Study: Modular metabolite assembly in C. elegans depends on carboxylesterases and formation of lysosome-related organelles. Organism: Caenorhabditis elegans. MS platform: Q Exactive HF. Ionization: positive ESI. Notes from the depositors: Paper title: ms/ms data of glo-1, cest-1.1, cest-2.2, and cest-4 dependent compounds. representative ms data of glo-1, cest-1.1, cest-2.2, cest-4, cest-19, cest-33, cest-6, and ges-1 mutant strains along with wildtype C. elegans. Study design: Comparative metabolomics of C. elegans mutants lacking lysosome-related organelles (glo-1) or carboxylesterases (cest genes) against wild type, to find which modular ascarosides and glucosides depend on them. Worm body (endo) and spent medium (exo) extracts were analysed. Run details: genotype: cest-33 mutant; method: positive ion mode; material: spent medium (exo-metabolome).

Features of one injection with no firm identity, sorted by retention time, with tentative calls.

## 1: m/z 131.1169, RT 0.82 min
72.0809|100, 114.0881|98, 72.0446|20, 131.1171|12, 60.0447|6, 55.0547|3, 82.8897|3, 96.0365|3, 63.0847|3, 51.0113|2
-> By mass alone: 72.0809 C4H10N+, 72.0446 C3H6NO+.

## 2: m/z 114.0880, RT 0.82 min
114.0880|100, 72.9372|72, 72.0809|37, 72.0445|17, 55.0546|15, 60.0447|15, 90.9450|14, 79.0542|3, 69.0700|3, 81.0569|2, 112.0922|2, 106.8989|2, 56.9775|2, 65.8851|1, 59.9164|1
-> No annotation.

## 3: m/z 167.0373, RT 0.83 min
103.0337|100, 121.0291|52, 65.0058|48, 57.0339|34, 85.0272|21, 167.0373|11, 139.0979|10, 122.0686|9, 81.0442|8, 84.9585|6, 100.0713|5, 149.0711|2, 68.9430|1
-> Tentative composition C5H11O4S+. The call may need more than this one scan.
